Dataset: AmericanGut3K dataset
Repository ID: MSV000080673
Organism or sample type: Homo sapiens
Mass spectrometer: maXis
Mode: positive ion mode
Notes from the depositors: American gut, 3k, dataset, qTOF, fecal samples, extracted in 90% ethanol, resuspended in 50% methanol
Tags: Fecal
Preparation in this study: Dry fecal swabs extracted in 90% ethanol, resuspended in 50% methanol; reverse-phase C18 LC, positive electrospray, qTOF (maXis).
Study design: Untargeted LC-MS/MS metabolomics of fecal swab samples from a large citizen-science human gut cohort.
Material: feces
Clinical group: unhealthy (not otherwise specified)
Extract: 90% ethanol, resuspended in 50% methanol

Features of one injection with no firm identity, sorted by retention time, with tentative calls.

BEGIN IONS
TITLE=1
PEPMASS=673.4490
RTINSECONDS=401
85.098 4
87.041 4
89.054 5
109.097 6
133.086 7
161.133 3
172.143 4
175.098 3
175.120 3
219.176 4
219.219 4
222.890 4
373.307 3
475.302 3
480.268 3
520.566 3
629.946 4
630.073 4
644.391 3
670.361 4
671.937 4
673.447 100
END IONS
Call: Ion formula probably C36H65O11+. This scan alone may not settle the call.

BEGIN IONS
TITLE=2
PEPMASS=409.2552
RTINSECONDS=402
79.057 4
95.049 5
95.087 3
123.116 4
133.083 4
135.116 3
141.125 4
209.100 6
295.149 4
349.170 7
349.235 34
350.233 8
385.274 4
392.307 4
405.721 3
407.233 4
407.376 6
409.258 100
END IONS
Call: Ion formula probably C21H38NaO6+.

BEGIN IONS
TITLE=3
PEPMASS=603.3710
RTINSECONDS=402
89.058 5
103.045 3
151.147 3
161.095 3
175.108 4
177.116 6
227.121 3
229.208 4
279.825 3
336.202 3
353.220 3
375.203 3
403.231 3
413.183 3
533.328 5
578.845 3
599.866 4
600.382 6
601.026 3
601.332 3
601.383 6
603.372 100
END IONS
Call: Ion formula probably C29H56NaO11+. This ion alone may not settle the call.

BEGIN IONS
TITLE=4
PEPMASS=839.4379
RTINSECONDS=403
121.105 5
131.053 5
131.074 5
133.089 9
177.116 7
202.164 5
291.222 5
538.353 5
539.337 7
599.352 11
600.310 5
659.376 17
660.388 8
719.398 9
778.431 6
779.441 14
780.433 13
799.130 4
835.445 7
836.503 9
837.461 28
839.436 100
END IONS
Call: Ion formula probably C41H68NaO16+. This scan alone may not settle the call.

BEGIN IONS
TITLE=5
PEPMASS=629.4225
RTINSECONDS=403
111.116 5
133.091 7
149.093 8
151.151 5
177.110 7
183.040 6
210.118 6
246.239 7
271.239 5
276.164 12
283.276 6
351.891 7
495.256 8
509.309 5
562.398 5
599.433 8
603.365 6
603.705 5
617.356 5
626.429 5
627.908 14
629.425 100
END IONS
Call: Ion formula probably C34H61O10+. This scan alone may not settle the call.

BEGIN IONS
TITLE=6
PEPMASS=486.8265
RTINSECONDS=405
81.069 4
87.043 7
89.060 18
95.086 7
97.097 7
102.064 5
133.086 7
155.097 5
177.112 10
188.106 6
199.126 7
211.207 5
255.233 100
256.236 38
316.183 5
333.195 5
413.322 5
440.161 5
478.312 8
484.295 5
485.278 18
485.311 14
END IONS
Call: Small ions: 133.086 C6H13O3+, 95.086 C7H11+, 89.060 C4H9O2+.

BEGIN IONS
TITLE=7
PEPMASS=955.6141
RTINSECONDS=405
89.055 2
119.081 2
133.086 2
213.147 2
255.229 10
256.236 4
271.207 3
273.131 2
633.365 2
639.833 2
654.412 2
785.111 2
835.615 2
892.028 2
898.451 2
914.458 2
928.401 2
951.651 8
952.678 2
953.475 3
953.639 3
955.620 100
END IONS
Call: Composition C46H92NaO18+; not identified further. This ion alone may not settle the call.

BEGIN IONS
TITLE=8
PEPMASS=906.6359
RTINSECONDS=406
89.059 7 C4H9O2+
133.085 10 C6H13O3+
255.231 100 C16H31O2+
256.235 9
387.324 3
683.388 5
889.605 3
906.634 50 precursor
END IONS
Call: [M+NH4]+ of C44H88O17; probably CCCCCCCCCCCCCC(=O)OCCOCCOCCOCCOCCOCCOCCOCCOCCOCCOCCOCCOCCOCCOCCO or a near isomer. Likely class: Fatty Acyls.
Chance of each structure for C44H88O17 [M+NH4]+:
CCCCCCCCCCCCCC(=O)OCCOCCOCCOCCOCCOCCOCCOCCOCCOCCOCCOCCOCCOCCOCCO: 0.75
other: 0.25

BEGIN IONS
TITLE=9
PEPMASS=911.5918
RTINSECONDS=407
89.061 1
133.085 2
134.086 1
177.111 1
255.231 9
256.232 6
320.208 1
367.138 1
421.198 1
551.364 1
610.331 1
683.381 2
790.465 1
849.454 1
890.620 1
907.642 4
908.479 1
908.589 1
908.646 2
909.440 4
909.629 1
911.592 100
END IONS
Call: [M+Na]+ of C44H88O17; probably CCCCCCCCCCCCCC(=O)OCCOCCOCCOCCOCCOCCOCCOCCOCCOCCOCCOCCOCCOCCOCCO or a near isomer.

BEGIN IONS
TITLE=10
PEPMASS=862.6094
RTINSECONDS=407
89.059 6 C4H9O2+
133.086 9 C6H13O3+
177.112 4 C8H17O4+
255.231 100 C16H31O2+
256.236 17
845.583 4 C42H85O16+ loss of NH3
862.610 50 precursor
END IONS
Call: [M+NH4]+ of C42H84O16; probably CCCCCCCCCCCCCC(=O)OCCOCCOCCOCCOCCOCCOCCOCCOCCOCCOCCOCCOCCOCCO or a near isomer. Likely class: Fatty Acyls.
Chance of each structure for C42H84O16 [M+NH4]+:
CCCCCCCCCCCCCC(=O)OCCOCCOCCOCCOCCOCCOCCOCCOCCOCCOCCOCCOCCOCCO: 0.77
other: 0.23

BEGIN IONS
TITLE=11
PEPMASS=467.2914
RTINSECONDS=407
81.068 2
117.070 2
164.106 2
177.114 4
193.068 2
221.135 2
222.024 2
227.201 48 C14H27O2+
228.203 6
229.192 3
255.231 22 C16H31O2+
256.230 8
267.845 2
271.177 2
283.175 3
284.135 2
375.661 2
421.326 2
447.339 2
450.323 2
465.290 4
467.291 100 precursor
END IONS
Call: Tentatively Menaquinone-4, CC(C)=CCCC(C)=CCCC(C)=CCCC(C)=CCC1=C(C)C(=O)c2ccccc2C1=O (C31H40O2, [M+Na]+). This scan alone may not settle the call.
Chance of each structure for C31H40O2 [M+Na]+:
Menaquinone-4, CC(C)=CCCC(C)=CCCC(C)=CCCC(C)=CCC1=C(C)C(=O)c2ccccc2C1=O: 0.53
other: 0.47

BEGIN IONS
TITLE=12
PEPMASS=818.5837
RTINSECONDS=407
89.060 4 C4H9O2+
133.086 11 C6H13O3+
177.116 4
255.232 100 C16H31O2+
256.236 21
818.584 36 precursor
END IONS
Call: [M+NH4]+ of C40H80O15; probably CCCCCCCCCCCCCC(=O)OCCOCCOCCOCCOCCOCCOCCOCCOCCOCCOCCOCCOCCO or a near isomer. Likely class: Fatty Acyls.
Chance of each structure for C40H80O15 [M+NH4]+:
CCCCCCCCCCCCCC(=O)OCCOCCOCCOCCOCCOCCOCCOCCOCCOCCOCCOCCOCCO: 0.78
other: 0.22

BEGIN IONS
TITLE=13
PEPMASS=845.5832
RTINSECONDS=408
89.059 5 C4H9O2+
133.085 8 C6H13O3+
177.116 3
255.232 100 C16H31O2+
256.238 15
257.242 3
841.524 3
843.545 4
845.584 15 precursor
END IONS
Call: Ion formula probably C42H85O16+. This ion alone may not settle the call.

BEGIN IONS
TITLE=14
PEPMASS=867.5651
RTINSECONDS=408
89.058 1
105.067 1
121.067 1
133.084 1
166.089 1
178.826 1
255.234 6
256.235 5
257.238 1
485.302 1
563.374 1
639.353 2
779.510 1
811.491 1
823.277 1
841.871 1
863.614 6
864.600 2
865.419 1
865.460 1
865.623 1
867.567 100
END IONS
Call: Ion formula probably C42H84NaO16+. This ion alone may not settle the call.

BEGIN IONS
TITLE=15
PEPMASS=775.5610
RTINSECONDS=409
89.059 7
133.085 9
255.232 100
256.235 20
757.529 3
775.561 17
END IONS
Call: Ion formula probably C39H81O14+. The selected precursor is its M+2 isotope peak.

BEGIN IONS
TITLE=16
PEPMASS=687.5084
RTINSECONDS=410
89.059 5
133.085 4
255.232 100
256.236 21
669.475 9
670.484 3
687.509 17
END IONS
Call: Ion formula probably C35H73O12+. The selected precursor is its M+2 isotope peak.

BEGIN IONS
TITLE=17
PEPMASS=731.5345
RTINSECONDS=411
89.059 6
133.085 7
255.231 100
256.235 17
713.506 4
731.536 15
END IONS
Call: Ion formula probably C37H77O13+. The selected precursor is its M+2 isotope peak.

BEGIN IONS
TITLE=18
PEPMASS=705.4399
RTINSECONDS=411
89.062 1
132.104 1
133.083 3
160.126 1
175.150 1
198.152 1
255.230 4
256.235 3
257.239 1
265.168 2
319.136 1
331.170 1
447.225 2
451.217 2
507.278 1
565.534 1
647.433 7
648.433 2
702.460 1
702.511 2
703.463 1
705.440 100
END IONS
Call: Ion formula probably C36H65O13+. This scan alone may not settle the call.

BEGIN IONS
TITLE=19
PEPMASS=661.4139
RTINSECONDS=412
147.096 1
177.115 1
255.232 3 C16H31O2+
257.242 1
285.266 1
355.269 1
375.203 1 C18H31O8+
407.187 2 C16H32NaO10+
433.203 3 C18H34NaO10+
451.214 2
467.748 1
526.348 1
545.329 1 C26H50NaO10+ loss of C6H12O2
560.388 1
573.422 1
603.408 8
604.419 2
605.129 1
605.362 1
605.410 1
658.461 1
661.414 100 precursor
END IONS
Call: Ion C32H62NaO12+, likely [M+Na]+ of C32H62O12; structure open. This scan alone may not settle the call.
Chance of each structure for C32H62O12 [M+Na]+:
CCCCCCCCCCCCCC(=O)OCCOCCOCCOCCOCCOCCOCCOCCOCC(=O)O (in silico): 0.21
other: 0.79

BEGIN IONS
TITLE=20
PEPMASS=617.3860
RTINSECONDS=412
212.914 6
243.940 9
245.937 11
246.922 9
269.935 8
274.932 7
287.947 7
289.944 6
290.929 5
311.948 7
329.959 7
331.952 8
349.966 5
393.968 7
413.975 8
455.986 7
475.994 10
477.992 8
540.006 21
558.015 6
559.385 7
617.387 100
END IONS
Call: Ion formula probably C30H58NaO11+. This scan alone may not settle the call.

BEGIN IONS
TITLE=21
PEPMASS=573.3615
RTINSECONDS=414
83.083 1
133.085 1 C6H13O3+
144.099 1
159.062 1 C5H12NaO4+
181.149 1
186.105 1
203.147 1
227.198 1
255.232 2 C16H31O2+
287.174 1
292.230 1
319.138 1 C14H23O8+
345.147 1
349.281 1
363.162 3
364.160 1
515.354 4
516.363 2
529.333 1
557.412 1
570.459 1
573.360 100 precursor
END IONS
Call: Ion C28H54NaO10+, likely [M+Na]+ of C28H54O10; structure open. This scan alone may not settle the call.
Chance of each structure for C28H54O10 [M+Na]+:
CCCCCCCCCCCCCC(=O)OCCOCCOCCOCCOCCOCCOCC(=O)O (in silico): 0.18
other: 0.82

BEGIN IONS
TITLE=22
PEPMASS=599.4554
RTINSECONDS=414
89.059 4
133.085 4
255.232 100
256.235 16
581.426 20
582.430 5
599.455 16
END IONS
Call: Ion formula probably C31H65O10+. The selected precursor is its M+2 isotope peak.
